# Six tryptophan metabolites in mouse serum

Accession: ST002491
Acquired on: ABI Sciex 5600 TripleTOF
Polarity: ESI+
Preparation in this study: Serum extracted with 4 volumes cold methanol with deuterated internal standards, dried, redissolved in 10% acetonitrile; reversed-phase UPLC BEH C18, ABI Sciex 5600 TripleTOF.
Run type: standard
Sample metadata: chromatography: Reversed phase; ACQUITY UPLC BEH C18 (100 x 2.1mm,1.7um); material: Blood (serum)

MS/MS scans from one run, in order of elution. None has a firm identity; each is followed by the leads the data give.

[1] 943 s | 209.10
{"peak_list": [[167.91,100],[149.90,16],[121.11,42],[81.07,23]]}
Likely inorganic or metal-containing ion. This scan alone may not settle the call.

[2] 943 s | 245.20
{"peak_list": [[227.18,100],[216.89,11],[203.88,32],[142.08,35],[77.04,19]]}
Likely inorganic or metal-containing ion. This scan alone may not settle the call.

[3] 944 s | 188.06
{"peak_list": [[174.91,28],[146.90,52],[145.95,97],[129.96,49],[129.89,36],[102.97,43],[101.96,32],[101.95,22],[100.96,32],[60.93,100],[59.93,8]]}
Likely inorganic or metal-containing ion. This scan alone may not settle the call.

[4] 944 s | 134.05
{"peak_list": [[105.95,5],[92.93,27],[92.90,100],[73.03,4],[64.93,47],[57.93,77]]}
Likely inorganic or metal-containing ion. This scan alone may not settle the call.

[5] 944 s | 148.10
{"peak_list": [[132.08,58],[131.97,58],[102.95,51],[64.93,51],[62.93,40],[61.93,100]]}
Likely inorganic or metal-containing ion. This scan alone may not settle the call.

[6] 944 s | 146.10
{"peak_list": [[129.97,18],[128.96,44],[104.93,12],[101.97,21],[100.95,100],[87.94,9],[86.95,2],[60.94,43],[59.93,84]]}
Likely inorganic or metal-containing ion. This scan alone may not settle the call.

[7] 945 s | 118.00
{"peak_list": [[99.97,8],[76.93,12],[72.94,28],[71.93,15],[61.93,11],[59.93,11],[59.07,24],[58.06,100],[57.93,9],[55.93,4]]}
Likely inorganic or metal-containing ion. This scan alone may not settle the call.

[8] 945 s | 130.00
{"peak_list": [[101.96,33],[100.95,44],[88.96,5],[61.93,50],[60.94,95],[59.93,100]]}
Likely inorganic or metal-containing ion. This scan alone may not settle the call.

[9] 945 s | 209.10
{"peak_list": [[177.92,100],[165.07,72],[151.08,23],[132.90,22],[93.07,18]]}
Likely inorganic or metal-containing ion. This scan alone may not settle the call.

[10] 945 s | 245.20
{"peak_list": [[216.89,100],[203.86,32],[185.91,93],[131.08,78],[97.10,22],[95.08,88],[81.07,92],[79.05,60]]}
Likely inorganic or metal-containing ion. This scan alone may not settle the call.

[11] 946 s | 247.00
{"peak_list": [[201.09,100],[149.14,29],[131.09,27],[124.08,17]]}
Likely inorganic or metal-containing ion. This scan alone may not settle the call.

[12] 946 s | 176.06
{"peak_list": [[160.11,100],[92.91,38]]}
Likely inorganic or metal-containing ion. This scan alone may not settle the call.

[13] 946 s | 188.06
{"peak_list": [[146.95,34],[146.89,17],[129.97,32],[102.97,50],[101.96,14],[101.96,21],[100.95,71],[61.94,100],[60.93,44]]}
Likely inorganic or metal-containing ion. This scan alone may not settle the call.

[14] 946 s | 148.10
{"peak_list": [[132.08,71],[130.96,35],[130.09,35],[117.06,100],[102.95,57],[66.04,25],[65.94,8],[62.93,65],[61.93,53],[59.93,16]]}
Likely inorganic or metal-containing ion. This scan alone may not settle the call.

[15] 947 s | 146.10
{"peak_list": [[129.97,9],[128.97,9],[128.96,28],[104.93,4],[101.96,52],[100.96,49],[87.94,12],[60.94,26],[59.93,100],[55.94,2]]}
Likely inorganic or metal-containing ion. This scan alone may not settle the call.

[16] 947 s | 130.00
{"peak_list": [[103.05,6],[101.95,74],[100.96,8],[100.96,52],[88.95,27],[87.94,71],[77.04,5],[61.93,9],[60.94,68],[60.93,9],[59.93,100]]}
Likely inorganic or metal-containing ion. This scan alone may not settle the call.

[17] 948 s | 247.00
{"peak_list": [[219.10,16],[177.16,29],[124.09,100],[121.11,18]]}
Likely inorganic or metal-containing ion. This scan alone may not settle the call.

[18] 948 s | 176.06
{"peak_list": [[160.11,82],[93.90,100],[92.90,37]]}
Likely inorganic or metal-containing ion. This scan alone may not settle the call.

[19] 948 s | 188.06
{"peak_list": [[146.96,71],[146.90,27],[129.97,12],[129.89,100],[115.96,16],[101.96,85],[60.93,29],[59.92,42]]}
Likely inorganic or metal-containing ion. This scan alone may not settle the call.
